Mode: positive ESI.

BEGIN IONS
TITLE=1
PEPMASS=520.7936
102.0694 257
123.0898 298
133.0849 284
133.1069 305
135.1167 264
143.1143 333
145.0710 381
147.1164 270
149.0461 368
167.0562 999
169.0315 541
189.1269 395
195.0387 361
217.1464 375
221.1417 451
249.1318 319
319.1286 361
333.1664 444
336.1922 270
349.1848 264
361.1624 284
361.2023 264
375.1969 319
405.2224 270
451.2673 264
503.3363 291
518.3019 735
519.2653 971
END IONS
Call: By mass alone: 147.1164 C11H15+, 135.1167 C10H15+. No confident formula. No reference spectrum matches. RT = 282 s

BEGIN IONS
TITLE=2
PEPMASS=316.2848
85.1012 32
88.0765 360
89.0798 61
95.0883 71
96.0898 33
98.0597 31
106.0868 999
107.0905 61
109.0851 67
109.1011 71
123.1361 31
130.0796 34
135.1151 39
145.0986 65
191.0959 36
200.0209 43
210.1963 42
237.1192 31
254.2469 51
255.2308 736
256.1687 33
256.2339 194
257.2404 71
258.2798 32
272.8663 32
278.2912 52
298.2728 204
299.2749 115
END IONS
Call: Ion C18H38NO3+, likely [M+H]+ of C18H37NO3; structure open. This scan alone may not settle the call. (p = 0.81). RT = 354 s.
Candidates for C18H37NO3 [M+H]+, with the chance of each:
N,N-bis(2-hydroxyethyl)tetradecanamide, CCCCCCCCCCCCCC(=O)N(CCO)CCO: 0.16
none of these: 0.84
Peaks:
298.2728 = C18H36NO2+ loss of H2O
255.2308 = C16H31O2+ loss of C2H7NO
254.2469 = C16H32NO+ loss of C2H6O2
109.1011 = C8H13+
106.0868 = C4H12NO2+
88.0765 = C4H10NO+

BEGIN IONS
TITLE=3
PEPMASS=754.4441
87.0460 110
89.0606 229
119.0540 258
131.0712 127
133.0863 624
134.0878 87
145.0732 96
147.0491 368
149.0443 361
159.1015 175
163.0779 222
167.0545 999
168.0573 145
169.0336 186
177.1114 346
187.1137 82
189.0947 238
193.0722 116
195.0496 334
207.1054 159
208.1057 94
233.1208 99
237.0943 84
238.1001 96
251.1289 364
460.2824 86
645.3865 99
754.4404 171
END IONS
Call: By mass alone: 131.0712 C6H11O3+, 89.0606 C4H9O2+. Possible markers: 89.0606 (polyethylene glycol unit). No confident formula. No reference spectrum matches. RT = 276 s

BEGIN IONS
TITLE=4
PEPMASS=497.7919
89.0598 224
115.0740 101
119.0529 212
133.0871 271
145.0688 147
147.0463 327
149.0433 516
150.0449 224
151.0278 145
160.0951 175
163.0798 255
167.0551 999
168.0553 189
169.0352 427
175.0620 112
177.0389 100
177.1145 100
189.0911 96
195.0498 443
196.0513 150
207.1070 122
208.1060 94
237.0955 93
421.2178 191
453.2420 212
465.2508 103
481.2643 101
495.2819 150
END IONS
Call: By mass alone: 168.0553 C10H6N3+, 89.0598 C4H9O2+. Possible markers: 89.0598 (polyethylene glycol unit). No confident formula. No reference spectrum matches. RT = 311 s

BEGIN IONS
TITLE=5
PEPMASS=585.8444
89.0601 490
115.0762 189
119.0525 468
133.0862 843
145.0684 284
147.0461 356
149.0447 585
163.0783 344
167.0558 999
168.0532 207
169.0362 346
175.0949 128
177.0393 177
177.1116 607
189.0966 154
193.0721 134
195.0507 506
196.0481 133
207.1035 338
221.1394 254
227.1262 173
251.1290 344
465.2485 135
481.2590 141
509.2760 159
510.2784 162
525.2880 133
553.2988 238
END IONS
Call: By mass alone: 115.0762 C6H11O2+, 89.0601 C4H9O2+. Possible markers: 89.0601 (polyethylene glycol unit). No confident formula. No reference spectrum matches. RT = 313 s

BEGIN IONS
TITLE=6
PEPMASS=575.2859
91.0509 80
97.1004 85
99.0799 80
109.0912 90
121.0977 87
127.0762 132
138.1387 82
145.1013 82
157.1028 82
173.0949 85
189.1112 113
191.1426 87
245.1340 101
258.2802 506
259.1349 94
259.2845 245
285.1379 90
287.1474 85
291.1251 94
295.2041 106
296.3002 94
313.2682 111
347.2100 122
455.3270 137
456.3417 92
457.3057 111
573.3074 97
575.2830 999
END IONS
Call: By mass alone: 145.1013 C11H13+, 127.0762 C7H11O2+, 97.1004 C7H13+. No confident formula. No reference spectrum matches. RT = 353 s

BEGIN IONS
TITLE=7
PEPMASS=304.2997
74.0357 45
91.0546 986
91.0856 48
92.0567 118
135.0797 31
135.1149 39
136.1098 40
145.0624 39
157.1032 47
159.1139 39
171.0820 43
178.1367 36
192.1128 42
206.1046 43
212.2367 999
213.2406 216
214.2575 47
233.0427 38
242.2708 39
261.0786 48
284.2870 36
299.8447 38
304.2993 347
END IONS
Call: Likely Benzododecinium, CCCCCCCCCCCC[N+](C)(C)Cc1ccccc1 or a close isomer (C21H38N, [M]+). This scan alone may not settle the call. (p = 0.90). RT = 341 s.
Candidates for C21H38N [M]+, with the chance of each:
Benzododecinium, CCCCCCCCCCCC[N+](C)(C)Cc1ccccc1: 0.90
none of these: 0.10
Peaks:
304.2993 = precursor
212.2367 = C14H30N+ loss of C7H8
91.0546 = C7H7+

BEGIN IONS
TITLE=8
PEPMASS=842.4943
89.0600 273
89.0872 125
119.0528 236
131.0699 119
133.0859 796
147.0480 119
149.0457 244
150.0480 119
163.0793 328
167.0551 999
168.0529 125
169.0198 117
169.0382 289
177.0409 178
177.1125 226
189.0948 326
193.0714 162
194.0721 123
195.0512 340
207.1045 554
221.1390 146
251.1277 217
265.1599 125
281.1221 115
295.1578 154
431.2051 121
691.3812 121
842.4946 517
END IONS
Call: By mass alone: 89.0600 C4H9O2+. Possible markers: 89.0600 (polyethylene glycol unit). No confident formula. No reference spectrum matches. RT = 278 s

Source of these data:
Source: Homo sapiens
Instrument: maXis
Study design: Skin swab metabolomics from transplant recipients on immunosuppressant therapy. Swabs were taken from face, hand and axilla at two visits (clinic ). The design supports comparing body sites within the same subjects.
Side: Right
Time: clinic visit
Material: hand skin swab
Treatment: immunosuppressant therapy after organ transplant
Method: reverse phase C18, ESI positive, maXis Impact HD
Extract: methanol 100%
Clinical group: transplant recipients, chronic illness
Study: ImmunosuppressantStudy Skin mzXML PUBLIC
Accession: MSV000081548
